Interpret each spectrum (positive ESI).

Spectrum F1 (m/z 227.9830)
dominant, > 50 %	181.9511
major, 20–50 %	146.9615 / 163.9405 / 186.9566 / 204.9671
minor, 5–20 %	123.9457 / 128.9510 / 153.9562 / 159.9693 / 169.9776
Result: Reads as inorganic or metal-containing ion. (p = 0.80). Elutes at 12.7 min.

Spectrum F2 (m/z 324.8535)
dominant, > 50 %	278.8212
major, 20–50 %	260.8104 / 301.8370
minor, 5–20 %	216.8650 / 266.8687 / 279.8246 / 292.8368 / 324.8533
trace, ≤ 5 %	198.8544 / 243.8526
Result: Reads as inorganic or metal-containing ion. (p = 0.80). Elutes at 12.8 min.

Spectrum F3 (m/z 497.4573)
dominant, > 50 %	57.0708 [C4H9+] / 71.0863 [C5H11+] / 85.1019 [C6H13+] / 101.0602 [C5H9O2+] / 129.0549 [C6H9O3+] / 147.0654 [C6H11O4+]
major, 20–50 %	111.0445 [C6H7O2+]
minor, 5–20 %	99.1174 [C7H15+] / 113.1327 [C8H17+] / 338.8052
Result: The ion is C31H61O4+. A better scan would help confirm this. (p = 0.97). Elutes at 12.7 min.

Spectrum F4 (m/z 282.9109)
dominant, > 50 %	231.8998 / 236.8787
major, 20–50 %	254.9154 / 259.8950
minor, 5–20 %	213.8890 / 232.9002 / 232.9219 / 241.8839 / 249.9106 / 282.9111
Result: Reads as inorganic or metal-containing ion. (p = 0.80). Elutes at 12.7 min.

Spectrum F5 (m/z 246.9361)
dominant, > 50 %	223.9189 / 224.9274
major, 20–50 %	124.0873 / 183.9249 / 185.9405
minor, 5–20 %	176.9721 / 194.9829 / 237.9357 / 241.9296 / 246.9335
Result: Reads as inorganic or metal-containing ion. (p = 0.80). Elutes at 12.8 min.

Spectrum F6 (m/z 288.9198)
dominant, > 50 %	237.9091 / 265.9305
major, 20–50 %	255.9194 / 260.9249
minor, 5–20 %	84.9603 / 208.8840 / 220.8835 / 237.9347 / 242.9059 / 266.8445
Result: Reads as inorganic or metal-containing ion. (p = 0.80). Elutes at 12.7 min.

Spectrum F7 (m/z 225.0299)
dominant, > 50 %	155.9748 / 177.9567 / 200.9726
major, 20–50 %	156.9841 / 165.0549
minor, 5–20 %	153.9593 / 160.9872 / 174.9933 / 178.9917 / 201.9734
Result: Reads as inorganic or metal-containing ion. (p = 0.80). Elutes at 12.7 min.

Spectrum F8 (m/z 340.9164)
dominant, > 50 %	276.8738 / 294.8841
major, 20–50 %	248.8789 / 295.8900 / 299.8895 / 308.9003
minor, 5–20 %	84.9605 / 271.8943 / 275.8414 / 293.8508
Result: Reads as inorganic or metal-containing ion. (p = 0.80). Elutes at 12.7 min.

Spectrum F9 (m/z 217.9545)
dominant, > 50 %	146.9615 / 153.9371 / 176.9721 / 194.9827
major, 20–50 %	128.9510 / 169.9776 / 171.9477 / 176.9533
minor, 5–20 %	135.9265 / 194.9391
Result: Reads as inorganic or metal-containing ion. (p = 0.80). Elutes at 12.8 min.

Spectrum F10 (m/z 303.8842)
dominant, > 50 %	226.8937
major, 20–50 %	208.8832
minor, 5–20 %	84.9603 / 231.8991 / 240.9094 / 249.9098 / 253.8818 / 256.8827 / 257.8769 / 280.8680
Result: Reads as inorganic or metal-containing ion. (p = 0.80). Elutes at 12.7 min.

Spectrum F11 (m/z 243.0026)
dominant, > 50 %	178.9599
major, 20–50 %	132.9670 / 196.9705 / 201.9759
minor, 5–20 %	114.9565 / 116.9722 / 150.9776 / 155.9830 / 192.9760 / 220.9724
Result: Reads as inorganic or metal-containing ion. (p = 0.80). Elutes at 12.7 min.

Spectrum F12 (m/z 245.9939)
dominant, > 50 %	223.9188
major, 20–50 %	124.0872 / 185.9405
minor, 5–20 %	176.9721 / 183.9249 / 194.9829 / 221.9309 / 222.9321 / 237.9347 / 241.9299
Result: Reads as inorganic or metal-containing ion. (p = 0.80). Elutes at 12.8 min.

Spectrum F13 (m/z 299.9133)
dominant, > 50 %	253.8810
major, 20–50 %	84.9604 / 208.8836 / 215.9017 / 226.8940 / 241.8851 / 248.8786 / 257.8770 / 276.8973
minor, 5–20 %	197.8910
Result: Reads as inorganic or metal-containing ion. (p = 0.80). Elutes at 12.8 min.

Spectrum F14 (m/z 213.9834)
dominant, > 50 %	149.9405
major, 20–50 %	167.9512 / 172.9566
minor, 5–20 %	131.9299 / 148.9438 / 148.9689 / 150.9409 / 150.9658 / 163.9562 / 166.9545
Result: Reads as inorganic or metal-containing ion. (p = 0.80). Elutes at 12.7 min.

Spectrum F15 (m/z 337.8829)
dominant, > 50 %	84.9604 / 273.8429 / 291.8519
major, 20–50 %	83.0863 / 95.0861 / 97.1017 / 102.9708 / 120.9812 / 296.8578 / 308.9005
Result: Fragments with one fitting formula: 97.1017 C7H13+, 95.0861 C7H11+, 83.0863 C6H11+. Elutes at 12.8 min.

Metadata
Species: Mus musculus
MS platform: Q Exactive Plus
Material: cells
Strain: Neuro-2a
Treatment: acetamiprid
Title: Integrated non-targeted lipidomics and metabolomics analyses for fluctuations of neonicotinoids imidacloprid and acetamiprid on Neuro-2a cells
